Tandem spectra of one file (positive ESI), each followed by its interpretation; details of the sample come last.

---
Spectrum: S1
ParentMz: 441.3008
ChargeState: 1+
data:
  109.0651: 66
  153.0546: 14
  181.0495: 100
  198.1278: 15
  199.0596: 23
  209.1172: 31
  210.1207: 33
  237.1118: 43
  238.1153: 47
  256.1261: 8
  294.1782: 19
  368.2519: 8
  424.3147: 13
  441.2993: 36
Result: Tentative composition C26H42NaO4+. A better scan would help confirm this. Estimated probability 0.67. RT 7.3 min.
Candidates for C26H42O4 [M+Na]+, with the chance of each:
  Diisononyl phthalate, CC(C)CCCCCCOC(=O)c1ccccc1C(=O)OCCCCCCC(C)C: 0.30
  something else: 0.70
Peak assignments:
  441.2993 = C26H42NaO4+ precursor
  237.1118 = C13H17O4+
  209.1172 = C12H17O3+
  181.0495 = C9H9O4+
  153.0546 = C8H9O3+
  109.0651 = C7H9O+

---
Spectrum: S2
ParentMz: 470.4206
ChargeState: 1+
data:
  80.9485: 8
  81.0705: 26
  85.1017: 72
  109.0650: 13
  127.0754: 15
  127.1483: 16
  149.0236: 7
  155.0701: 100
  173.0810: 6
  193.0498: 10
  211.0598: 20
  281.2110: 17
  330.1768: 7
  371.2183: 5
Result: [M+NH4]+ of C28H52O4; a weak lead is bis(8-methylnonyl) cyclohexane-1,2-dicarboxylate, CC(C)CCCCCCCOC(=O)C1CCCCC1C(=O)OCCCCCCCC(C)C or something close to it. Estimated probability 0.52. RT 7.3 min.
Candidates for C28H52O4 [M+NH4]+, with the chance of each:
  CC(C)CCCCCCCCOC(=O)C1CCCCC1C(=O)OCCCCCCC(C)C: 0.21
  bis(8-methylnonyl) cyclohexane-1,2-dicarboxylate, CC(C)CCCCCCCOC(=O)C1CCCCC1C(=O)OCCCCCCCC(C)C: 0.11
  1-O-nonyl 2-O-undecyl cyclohexane-1,2-dicarboxylate, CCCCCCCCCCCOC(=O)C1CCCCC1C(=O)OCCCCCCCCC: 0.05
  CCCCCCCCCCCOC(=O)C1CCCCC1C(=O)OCCCCCCC(C)C: 0.04
  something else: 0.59
Peak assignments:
  173.0810 = C8H13O4+
  155.0701 = C8H11O3+
  127.1483 = C9H19+
  127.0754 = C7H11O2+
  109.0650 = C7H9O+
  85.1017 = C6H13+
  81.0705 = C6H9+

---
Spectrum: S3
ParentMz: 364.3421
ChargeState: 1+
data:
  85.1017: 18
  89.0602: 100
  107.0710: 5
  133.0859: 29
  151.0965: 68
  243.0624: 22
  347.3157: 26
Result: [M+NH4]+ of C20H42O4; a weak lead is 2-[2-(2-tetradecoxyethoxy)ethoxy]ethanol, CCCCCCCCCCCCCCOCCOCCOCCO or something close to it. Estimated probability 0.61. RT 7.3 min.
Candidates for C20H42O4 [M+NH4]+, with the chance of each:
  2-[2-(2-tetradecoxyethoxy)ethoxy]ethanol, CCCCCCCCCCCCCCOCCOCCOCCO: 0.61
  something else: 0.39
Peak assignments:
  347.3157 = C20H43O4+ loss of NH3
  151.0965 = C6H15O4+
  107.0710 = C4H11O3+
  85.1017 = C6H13+

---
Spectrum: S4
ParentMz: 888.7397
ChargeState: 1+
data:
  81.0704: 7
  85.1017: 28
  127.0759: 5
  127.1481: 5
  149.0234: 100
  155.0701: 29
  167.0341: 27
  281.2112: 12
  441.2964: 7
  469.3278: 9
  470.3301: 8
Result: Low-mass fragments fit 127.1481 C9H19+, 85.1017 C6H13+, 81.0704 C6H9+. RT 7.4 min.

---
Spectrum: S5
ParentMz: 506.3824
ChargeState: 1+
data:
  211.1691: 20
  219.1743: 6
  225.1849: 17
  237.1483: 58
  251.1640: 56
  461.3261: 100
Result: Ion C30H52NO5+, likely [M+NH4]+ of C30H48O5; structure open. Estimated probability 0.84. RT 7.4 min.
Peak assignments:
  461.3261 = C28H45O5+ loss of C2H7N
  251.1640 = C15H23O3+
  237.1483 = C14H21O3+
  225.1849 = C14H25O2+
  219.1743 = C15H23O+
  211.1691 = C13H23O2+

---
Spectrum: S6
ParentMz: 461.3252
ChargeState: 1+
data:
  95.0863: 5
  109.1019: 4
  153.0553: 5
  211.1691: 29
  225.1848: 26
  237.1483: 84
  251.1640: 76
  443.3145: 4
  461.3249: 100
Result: Tentative composition C20H49N2O7S+. Another ion of the same compound would help confirm this. Estimated probability 0.52. RT 7.4 min.
Peak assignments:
  461.3249 = C20H49N2O7S+ precursor
  251.1640 = C15H23O3+
  237.1483 = C14H21O3+
  225.1848 = C14H25O2+
  211.1691 = C13H23O2+
  153.0553 = C8H9O3+
  109.1019 = C8H13+
  95.0863 = C7H11+

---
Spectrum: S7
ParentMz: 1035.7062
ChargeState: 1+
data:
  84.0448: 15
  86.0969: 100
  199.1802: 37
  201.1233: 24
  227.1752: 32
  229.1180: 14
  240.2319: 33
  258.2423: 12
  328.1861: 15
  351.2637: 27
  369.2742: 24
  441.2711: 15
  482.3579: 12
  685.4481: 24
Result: [M+H]+ of C53H94N8O12; a weak lead is Halobacillin, CCCCCCCCCCCCC1CC(=O)NC(CCC(N)=O)C(=O)NC(CC(C)C)C(=O)NC(CC(C)C)C(=O)NC(C(C)C)C(=O)NC(CC(=O)O)C(=O)NC(CC(C)C)C(=O)NC(C(C)CC)C(=O)O1 or something close to it. Class: Peptidomimetics. Estimated probability 0.52. RT 7.5 min.
Peak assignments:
  258.2423 = C15H32NO2+
  240.2319 = C15H30NO+
  227.1752 = C12H23N2O2+
  201.1233 = C9H17N2O3+
  199.1802 = C11H23N2O+
  86.0969 = C5H12N+
  84.0448 = C4H6NO+

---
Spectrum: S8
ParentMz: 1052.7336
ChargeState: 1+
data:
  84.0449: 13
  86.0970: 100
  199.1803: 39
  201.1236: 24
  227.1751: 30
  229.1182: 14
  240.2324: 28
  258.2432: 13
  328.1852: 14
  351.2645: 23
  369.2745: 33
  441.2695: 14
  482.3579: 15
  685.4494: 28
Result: [M+NH4]+ of C53H94N8O12; a weak lead is Halobacillin, CCCCCCCCCCCCC1CC(=O)NC(CCC(N)=O)C(=O)NC(CC(C)C)C(=O)NC(CC(C)C)C(=O)NC(C(C)C)C(=O)NC(CC(=O)O)C(=O)NC(CC(C)C)C(=O)NC(C(C)CC)C(=O)O1 or something close to it. Estimated probability 0.52. RT 7.5 min.
Peak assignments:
  351.2645 = C20H35N2O3+
  258.2432 = C15H32NO2+
  240.2324 = C15H30NO+
  227.1751 = C12H23N2O2+
  201.1236 = C9H17N2O3+
  199.1803 = C11H23N2O+
  86.0970 = C5H12N+
  84.0449 = C4H6NO+

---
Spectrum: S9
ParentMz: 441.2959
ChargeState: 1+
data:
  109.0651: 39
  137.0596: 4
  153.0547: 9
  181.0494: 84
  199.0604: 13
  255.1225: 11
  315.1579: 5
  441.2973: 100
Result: Tentative composition C26H42NaO4+. A better scan would help confirm this. Estimated probability 0.59. RT 7.5 min.
Candidates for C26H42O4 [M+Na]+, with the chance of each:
  Diisononyl phthalate, CC(C)CCCCCCOC(=O)c1ccccc1C(=O)OCCCCCCC(C)C: 0.28
  something else: 0.72
Peak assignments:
  441.2973 = C26H42NaO4+ precursor
  315.1579 = C17H24NaO4+
  181.0494 = C9H9O4+
  153.0547 = C8H9O3+
  137.0596 = C8H9O2+
  109.0651 = C7H9O+

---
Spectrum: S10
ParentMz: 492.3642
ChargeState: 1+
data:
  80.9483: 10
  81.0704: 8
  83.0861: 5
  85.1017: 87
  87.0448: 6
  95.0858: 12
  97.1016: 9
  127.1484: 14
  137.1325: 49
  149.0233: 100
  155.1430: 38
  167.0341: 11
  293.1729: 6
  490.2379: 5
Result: Low-mass fragments fit 137.1325 C10H17+, 127.1484 C9H19+, 97.1016 C7H13+, 95.0858 C7H11+, 87.0448 C4H7O2+, 85.1017 C6H13+, 83.0861 C6H11+, 81.0704 C6H9+. RT 7.7 min.

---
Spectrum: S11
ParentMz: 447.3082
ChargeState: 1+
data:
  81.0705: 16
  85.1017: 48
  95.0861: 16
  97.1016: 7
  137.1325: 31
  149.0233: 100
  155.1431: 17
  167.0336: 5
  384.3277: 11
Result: Ion C27H43O5+, likely [M+H]+ of C27H42O5; structure open. Estimated probability 0.73. RT 7.7 min.
Peak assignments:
  167.0336 = C8H7O4+
  155.1431 = C10H19O+
  149.0233 = C8H5O3+
  137.1325 = C10H17+
  97.1016 = C7H13+
  95.0861 = C7H11+
  85.1017 = C6H13+
  81.0705 = C6H9+

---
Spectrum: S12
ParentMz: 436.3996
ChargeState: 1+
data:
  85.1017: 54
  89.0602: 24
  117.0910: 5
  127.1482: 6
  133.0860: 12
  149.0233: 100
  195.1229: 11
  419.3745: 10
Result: Ion formula C24H54NO5+; adduct and structure open. A better scan would help confirm this. Estimated probability 0.96. RT 7.7 min.
Peak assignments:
  419.3745 = C24H51O5+ loss of NH3
  195.1229 = C8H19O5+
  127.1482 = C9H19+
  117.0910 = C6H13O2+
  85.1017 = C6H13+

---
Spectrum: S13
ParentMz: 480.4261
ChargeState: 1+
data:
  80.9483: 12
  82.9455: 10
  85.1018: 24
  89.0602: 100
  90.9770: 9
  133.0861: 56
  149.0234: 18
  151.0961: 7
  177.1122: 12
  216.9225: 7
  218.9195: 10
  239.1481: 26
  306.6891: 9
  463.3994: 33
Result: [M+NH4]+ of C26H54O6; a weak lead is 2-[2-[2-[2-(2-hexadecoxyethoxy)ethoxy]ethoxy]ethoxy]ethanol, CCCCCCCCCCCCCCCCOCCOCCOCCOCCOCCO or something close to it. Estimated probability 0.66. RT 7.7 min.
Candidates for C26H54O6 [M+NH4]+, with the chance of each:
  2-[2-[2-[2-(2-hexadecoxyethoxy)ethoxy]ethoxy]ethoxy]ethanol, CCCCCCCCCCCCCCCCOCCOCCOCCOCCOCCO: 0.66
  something else: 0.34
Peak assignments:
  463.3994 = C26H55O6+ loss of NH3
  239.1481 = C10H23O6+
  151.0961 = C6H15O4+
  85.1018 = C6H13+

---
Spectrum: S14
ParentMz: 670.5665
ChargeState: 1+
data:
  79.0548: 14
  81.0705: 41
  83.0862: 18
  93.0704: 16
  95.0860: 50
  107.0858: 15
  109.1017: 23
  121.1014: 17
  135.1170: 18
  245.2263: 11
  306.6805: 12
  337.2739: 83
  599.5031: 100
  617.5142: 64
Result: Ion C39H76NO7+, likely [M+NH4]+ of C39H72O7; structure open. Estimated probability 0.96. RT 7.8 min.
Peak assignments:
  617.5142 = C39H69O5+ loss of 2 H2O + NH3
  599.5031 = C39H67O4+ loss of H9NO3
  337.2739 = C21H37O3+
  245.2263 = C18H29+
  135.1170 = C10H15+
  121.1014 = C9H13+
  109.1017 = C8H13+
  107.0858 = C8H11+
  95.0860 = C7H11+
  93.0704 = C7H9+
  83.0862 = C6H11+
  81.0705 = C6H9+
  79.0548 = C6H7+

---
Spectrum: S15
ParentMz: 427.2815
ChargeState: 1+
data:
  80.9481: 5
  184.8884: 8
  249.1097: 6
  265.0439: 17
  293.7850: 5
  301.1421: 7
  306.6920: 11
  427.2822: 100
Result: Ion formula C25H40NaO4+; adduct and structure open. Another ion of the same compound would help confirm this. RT 7.8 min.

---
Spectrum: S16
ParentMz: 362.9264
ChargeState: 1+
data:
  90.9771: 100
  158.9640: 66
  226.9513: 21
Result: Likely salt cluster ion: C5H5O10Na6+. Estimated probability 0.94. RT 7.8 min.

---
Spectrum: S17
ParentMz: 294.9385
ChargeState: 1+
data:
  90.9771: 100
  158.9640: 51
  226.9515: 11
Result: Reads as inorganic or metal-containing ion. Estimated probability 0.80. RT 7.8 min.

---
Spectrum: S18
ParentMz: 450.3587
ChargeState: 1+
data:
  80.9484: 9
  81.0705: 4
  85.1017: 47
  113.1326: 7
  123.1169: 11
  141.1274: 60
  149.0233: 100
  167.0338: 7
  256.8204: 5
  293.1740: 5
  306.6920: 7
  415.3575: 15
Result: Tentative composition C27H48NO4+. A better scan would help confirm this. Estimated probability 0.76. RT 7.9 min.
Peak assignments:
  293.1740 = C17H25O4+
  167.0338 = C8H7O4+
  149.0233 = C8H5O3+
  141.1274 = C9H17O+
  123.1169 = C9H15+
  113.1326 = C8H17+
  85.1017 = C6H13+
  81.0705 = C6H9+

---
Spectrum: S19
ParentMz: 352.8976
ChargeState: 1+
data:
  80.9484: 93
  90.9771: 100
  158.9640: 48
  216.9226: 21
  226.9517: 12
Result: Reads as inorganic or metal-containing ion. Estimated probability 0.80. RT 7.9 min.

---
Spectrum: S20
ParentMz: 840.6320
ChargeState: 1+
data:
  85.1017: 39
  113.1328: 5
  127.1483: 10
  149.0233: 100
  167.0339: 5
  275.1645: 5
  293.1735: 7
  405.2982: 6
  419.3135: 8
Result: Low-mass fragments fit 127.1483 C9H19+, 85.1017 C6H13+. RT 8.0 min.

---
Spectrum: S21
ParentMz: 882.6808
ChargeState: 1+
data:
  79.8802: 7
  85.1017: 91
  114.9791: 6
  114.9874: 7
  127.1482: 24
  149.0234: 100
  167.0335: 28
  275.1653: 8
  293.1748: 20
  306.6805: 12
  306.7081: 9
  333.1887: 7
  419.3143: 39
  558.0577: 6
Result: Low-mass fragments fit 127.1482 C9H19+, 85.1017 C6H13+. RT 8.0 min.

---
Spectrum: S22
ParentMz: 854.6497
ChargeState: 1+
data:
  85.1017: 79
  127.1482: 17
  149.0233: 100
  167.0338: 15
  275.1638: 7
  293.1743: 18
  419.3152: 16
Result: [2M+NH4]+ of C26H42O4; a weak lead is Diisononyl phthalate, CC(C)CCCCCCOC(=O)c1ccccc1C(=O)OCCCCCCC(C)C or something close to it. Another ion of the same compound would help confirm this. Estimated probability 0.54. RT 8.0 min.
Peak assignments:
  419.3152 = C26H43O4+
  293.1743 = C17H25O4+
  275.1638 = C17H23O3+
  167.0338 = C8H7O4+
  149.0233 = C8H5O3+
  127.1482 = C9H19+
  85.1017 = C6H13+

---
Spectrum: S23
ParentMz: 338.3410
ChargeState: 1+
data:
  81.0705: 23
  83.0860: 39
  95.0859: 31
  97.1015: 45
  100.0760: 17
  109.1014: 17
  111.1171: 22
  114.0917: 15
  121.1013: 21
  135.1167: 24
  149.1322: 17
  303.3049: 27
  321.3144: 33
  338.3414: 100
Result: Ion C22H44NO+, likely [M+H]+ of C22H43NO; structure open. Estimated probability 0.98. RT 8.1 min.
Peak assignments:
  338.3414 = C22H44NO+ precursor
  321.3144 = C22H41O+ loss of NH3
  303.3049 = C22H39+ loss of H2O + NH3
  149.1322 = C11H17+
  135.1167 = C10H15+
  121.1013 = C9H13+
  114.0917 = C6H12NO+
  111.1171 = C8H15+
  109.1014 = C8H13+
  100.0760 = C5H10NO+
  97.1015 = C7H13+
  95.0859 = C7H11+
  83.0860 = C6H11+
  81.0705 = C6H9+

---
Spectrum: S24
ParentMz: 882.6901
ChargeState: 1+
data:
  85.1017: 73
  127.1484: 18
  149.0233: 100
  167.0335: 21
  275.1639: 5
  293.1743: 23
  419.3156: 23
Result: Low-mass fragments fit 127.1484 C9H19+, 85.1017 C6H13+. RT 8.1 min.

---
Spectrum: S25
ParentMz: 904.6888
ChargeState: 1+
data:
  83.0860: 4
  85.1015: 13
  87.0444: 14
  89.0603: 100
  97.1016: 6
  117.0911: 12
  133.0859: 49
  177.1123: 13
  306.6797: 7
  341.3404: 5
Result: Ion C46H98NO15+, likely [M+NH4]+ of C46H94O15; structure open. Estimated probability 0.87. RT 8.1 min.
Candidates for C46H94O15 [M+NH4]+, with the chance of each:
  CCCCCCCCCCCCCCCCCCOCCOCCOCCOCCOCCOCCOCCOCCOCCOCCOCCOCCOCCOCCO: 0.48
  something else: 0.52
Peak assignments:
  341.3404 = C22H45O2+
  177.1123 = C8H17O4+
  133.0859 = C6H13O3+
  117.0911 = C6H13O2+
  97.1016 = C7H13+
  89.0603 = C4H9O2+
  87.0444 = C4H7O2+
  85.1015 = C6H13+
  83.0860 = C6H11+

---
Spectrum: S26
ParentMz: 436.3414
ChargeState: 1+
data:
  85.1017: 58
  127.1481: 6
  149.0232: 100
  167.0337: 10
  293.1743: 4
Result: [M+NH4]+ of C26H42O4; probably Diisononyl phthalate, CC(C)CCCCCCOC(=O)c1ccccc1C(=O)OCCCCCCC(C)C or a near isomer. Estimated probability 0.75. RT 8.1 min.
Candidates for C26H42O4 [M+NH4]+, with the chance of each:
  Diisononyl phthalate, CC(C)CCCCCCOC(=O)c1ccccc1C(=O)OCCCCCCC(C)C: 0.75
  Bis(3,5,5-trimethylhexyl) phthalate, CC(CCOC(=O)c1ccccc1C(=O)OCCC(C)CC(C)(C)C)CC(C)(C)C: 0.05
  something else: 0.20
Peak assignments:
  293.1743 = C17H25O4+
  167.0337 = C8H7O4+
  149.0232 = C8H5O3+
  127.1481 = C9H19+
  85.1017 = C6H13+

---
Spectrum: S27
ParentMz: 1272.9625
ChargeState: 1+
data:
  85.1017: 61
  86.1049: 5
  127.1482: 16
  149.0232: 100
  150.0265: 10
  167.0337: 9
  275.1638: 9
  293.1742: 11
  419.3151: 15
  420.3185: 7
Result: Low-mass fragments fit 127.1482 C9H19+, 85.1017 C6H13+. RT 8.2 min.

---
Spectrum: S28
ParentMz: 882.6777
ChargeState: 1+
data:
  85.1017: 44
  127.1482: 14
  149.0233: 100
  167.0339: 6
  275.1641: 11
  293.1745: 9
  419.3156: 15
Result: Tentative composition C54H92NO8+. Another ion of the same compound would help confirm this. Estimated probability 0.75. RT 8.3 min.
Peak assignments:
  419.3156 = C26H43O4+
  293.1745 = C17H25O4+
  275.1641 = C17H23O3+
  167.0339 = C8H7O4+
  149.0233 = C8H5O3+
  127.1482 = C9H19+
  85.1017 = C6H13+

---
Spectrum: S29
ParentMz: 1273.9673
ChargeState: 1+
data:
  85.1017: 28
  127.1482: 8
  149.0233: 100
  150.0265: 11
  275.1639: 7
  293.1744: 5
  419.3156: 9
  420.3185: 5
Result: Low-mass fragments fit 127.1482 C9H19+, 85.1017 C6H13+. RT 8.4 min.

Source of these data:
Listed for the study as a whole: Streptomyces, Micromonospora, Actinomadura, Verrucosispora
Acquired on: Q Exactive
Sample metadata: extract: ethyl acetate; strain: PTE-085; material: bacterial culture crude extract; medium: medium A1; time: 7 days; method: Q Exactive, C18, positive mode
Title: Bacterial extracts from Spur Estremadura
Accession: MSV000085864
